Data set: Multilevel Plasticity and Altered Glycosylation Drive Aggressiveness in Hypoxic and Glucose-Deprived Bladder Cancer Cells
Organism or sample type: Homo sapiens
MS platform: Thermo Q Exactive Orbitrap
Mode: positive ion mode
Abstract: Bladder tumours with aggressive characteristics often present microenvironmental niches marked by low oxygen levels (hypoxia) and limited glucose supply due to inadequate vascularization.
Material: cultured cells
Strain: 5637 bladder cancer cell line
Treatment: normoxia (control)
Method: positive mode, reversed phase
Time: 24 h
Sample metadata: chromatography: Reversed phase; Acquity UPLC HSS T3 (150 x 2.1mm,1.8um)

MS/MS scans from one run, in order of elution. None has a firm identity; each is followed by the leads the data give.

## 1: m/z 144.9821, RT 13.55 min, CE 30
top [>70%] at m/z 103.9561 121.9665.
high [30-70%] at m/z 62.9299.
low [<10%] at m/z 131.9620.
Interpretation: Reads as inorganic or metal-containing ion. (p = 0.80)

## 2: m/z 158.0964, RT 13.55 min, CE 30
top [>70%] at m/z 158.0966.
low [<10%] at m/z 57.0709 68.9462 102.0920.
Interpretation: The ion is C11H12N+. May be an in-source fragment.

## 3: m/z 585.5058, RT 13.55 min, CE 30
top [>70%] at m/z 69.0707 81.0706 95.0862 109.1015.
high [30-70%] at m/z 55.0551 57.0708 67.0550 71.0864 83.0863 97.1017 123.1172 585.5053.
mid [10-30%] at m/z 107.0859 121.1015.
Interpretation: Ranked ion formulas (unconfirmed): C39H69OS+ (97% of fragment height). Top candidate: [M+H]+ of C39H68OS. Under C39H69OS+: fragment formulas: 123.1172 C9H15+, 121.1015 C9H13+, 109.1015 C8H13+, 107.0859 C8H11+, 97.1017 C7H13+, 95.0862 C7H11+, 83.0863 C6H11+, 81.0706 C6H9+, 71.0864 C5H11+, 69.0707 C5H9+, 67.0550 C5H7+, 57.0708 C4H9+, 55.0551 C4H7+. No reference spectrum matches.

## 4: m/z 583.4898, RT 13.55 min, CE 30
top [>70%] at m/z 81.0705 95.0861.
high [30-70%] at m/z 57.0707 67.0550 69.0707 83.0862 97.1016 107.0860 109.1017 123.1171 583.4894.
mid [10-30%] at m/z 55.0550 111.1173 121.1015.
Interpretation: By mass alone: 123.1171 C9H15+, 121.1015 C9H13+, 111.1173 C8H15+, 109.1017 C8H13+, 107.0860 C8H11+, 97.1016 C7H13+, 95.0861 C7H11+, 83.0862 C6H11+, 81.0705 C6H9+, 69.0707 C5H9+, 67.0550 C5H7+, 57.0707 C4H9+, 55.0550 C4H7+. No formula scored well. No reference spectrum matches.

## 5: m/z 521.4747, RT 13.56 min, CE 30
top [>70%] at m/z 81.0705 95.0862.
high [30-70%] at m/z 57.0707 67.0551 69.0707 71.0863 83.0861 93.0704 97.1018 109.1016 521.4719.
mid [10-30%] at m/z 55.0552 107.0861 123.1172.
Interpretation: By mass alone: 123.1172 C9H15+, 109.1016 C8H13+, 107.0861 C8H11+, 97.1018 C7H13+, 95.0862 C7H11+, 93.0704 C7H9+, 83.0861 C6H11+, 81.0705 C6H9+, 71.0863 C5H11+, 69.0707 C5H9+, 67.0551 C5H7+, 57.0707 C4H9+, 55.0552 C4H7+. Ranked ion formulas (unconfirmed): C34H65OS+ (95% of fragment height). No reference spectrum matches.

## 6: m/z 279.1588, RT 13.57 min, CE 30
top [>70%] at m/z 149.0235 [C8H5O3+].
low [<10%] at m/z 57.0708 [C4H9+] 121.0286 150.0267 164.9469.
Interpretation: [M+H]+ of C16H22O4; a weak lead is Dibutyl phthalate, CCCCOC(=O)c1ccccc1C(=O)OCCCC or something close to it. (p = 0.68).
Ranked candidates for C16H22O4 [M+H]+: Dibutyl phthalate, CCCCOC(=O)c1ccccc1C(=O)OCCCC: 0.68; Diisobutyl phthalate, CC(C)COC(=O)c1ccccc1C(=O)OCC(C)C: 0.09; something else: 0.23

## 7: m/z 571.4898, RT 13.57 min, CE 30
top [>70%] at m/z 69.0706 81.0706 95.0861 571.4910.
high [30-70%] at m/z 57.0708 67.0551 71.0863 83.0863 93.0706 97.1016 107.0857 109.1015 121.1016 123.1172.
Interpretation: By mass alone: 123.1172 C9H15+, 121.1016 C9H13+, 109.1015 C8H13+, 107.0857 C8H11+, 97.1016 C7H13+, 95.0861 C7H11+, 93.0706 C7H9+, 83.0863 C6H11+, 81.0706 C6H9+, 71.0863 C5H11+, 69.0706 C5H9+, 67.0551 C5H7+, 57.0708 C4H9+. No formula scored well. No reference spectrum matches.

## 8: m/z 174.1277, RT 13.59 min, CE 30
top [>70%] at m/z 174.1279 [C12H16N+ (precursor)].
high [30-70%] at m/z 132.0809 [C9H10N+ (C3H6 lost)].
mid [10-30%] at m/z 118.0654 [C8H8N+ (C4H8 lost)] 159.1042 [C11H13N+•].
low [<10%] at m/z 57.0706 [C4H9+] 106.0653 [C7H8N+ (C5H8 lost)] 117.0575 130.0653 131.0732 144.0810 [C10H10N+ (C2H6 lost)] 145.0885 [C10H11N+•] 146.0960 158.0966 [C11H12N+ (CH4 lost)] 164.9539.
Interpretation: Likely 2,2,4-Trimethyl-1,2-dihydroquinoline, CC1=CC(C)(C)Nc2ccccc21 (C12H15N, [M+H]+). Likely class: Quinolines and derivatives. (p = 0.88).
Ranked candidates for C12H15N [M+H]+: 2,2,4-Trimethyl-1,2-dihydroquinoline, CC1=CC(C)(C)Nc2ccccc21: 0.88; something else: 0.12

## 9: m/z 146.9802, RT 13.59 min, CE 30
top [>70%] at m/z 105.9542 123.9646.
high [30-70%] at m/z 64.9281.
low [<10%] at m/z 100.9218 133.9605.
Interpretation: Reads as inorganic or metal-containing ion. (p = 0.80)

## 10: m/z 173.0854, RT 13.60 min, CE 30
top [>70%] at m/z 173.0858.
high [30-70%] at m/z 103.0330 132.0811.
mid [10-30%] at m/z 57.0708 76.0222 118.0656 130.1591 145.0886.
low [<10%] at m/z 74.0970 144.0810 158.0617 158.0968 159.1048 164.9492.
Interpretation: Ion formula probably C6H13N4S+. The spectrum may be mixed.

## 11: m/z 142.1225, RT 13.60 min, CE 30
top [>70%] at m/z 60.0452 [C2H6NO+ (C6H10 lost)].
high [30-70%] at m/z 83.0862 [C6H11+ (C2H5NO lost)] 142.1228 [C8H16NO+ (precursor)].
low [<10%] at m/z 77.1004.
Interpretation: C8H16NO+; most likely C8H15NO as [M+H]+. No structure assigned. (p = 0.75).
Ranked candidates for C8H15NO [M+H]+: N-Cyclohexylacetamide, CC(=O)NC1CCCCC1: 0.22; something else: 0.78

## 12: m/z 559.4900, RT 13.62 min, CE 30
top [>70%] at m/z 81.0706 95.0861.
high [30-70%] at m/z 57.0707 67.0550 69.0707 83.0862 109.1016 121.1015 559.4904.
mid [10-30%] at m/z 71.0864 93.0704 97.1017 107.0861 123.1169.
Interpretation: By mass alone: 123.1169 C9H15+, 121.1015 C9H13+, 109.1016 C8H13+, 107.0861 C8H11+, 97.1017 C7H13+, 95.0861 C7H11+, 93.0704 C7H9+, 83.0862 C6H11+, 81.0706 C6H9+, 71.0864 C5H11+, 69.0707 C5H9+, 67.0550 C5H7+, 57.0707 C4H9+. Ranked ion formulas (unconfirmed): C40H63O+ (97% of fragment height). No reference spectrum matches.

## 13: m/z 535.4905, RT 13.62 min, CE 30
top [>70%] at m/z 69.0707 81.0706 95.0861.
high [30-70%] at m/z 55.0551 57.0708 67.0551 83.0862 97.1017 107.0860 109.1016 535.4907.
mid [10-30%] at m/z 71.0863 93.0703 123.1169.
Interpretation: By mass alone: 123.1169 C9H15+, 109.1016 C8H13+, 107.0860 C8H11+, 97.1017 C7H13+, 95.0861 C7H11+, 93.0703 C7H9+, 83.0862 C6H11+, 81.0706 C6H9+, 71.0863 C5H11+, 69.0707 C5H9+, 67.0551 C5H7+, 57.0708 C4H9+, 55.0551 C4H7+. Ranked ion formulas (unconfirmed): C35H67OS+ (94% of fragment height). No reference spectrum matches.

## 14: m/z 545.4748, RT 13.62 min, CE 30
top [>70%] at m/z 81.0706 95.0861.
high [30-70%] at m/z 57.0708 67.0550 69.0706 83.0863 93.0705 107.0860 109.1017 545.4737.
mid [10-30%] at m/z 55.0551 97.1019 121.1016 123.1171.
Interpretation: By mass alone: 123.1171 C9H15+, 121.1016 C9H13+, 109.1017 C8H13+, 107.0860 C8H11+, 97.1019 C7H13+, 95.0861 C7H11+, 93.0705 C7H9+, 83.0863 C6H11+, 81.0706 C6H9+, 69.0706 C5H9+, 67.0550 C5H7+, 57.0708 C4H9+, 55.0551 C4H7+. No formula scored well. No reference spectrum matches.

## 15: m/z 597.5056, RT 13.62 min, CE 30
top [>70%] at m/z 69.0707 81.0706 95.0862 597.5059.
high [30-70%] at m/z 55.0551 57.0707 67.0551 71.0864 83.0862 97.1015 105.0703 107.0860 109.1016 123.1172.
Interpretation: By mass alone: 123.1172 C9H15+, 109.1016 C8H13+, 107.0860 C8H11+, 105.0703 C8H9+, 97.1015 C7H13+, 95.0862 C7H11+, 83.0862 C6H11+, 81.0706 C6H9+, 71.0864 C5H11+, 69.0707 C5H9+, 67.0551 C5H7+, 57.0707 C4H9+, 55.0551 C4H7+. No formula scored well. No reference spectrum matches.
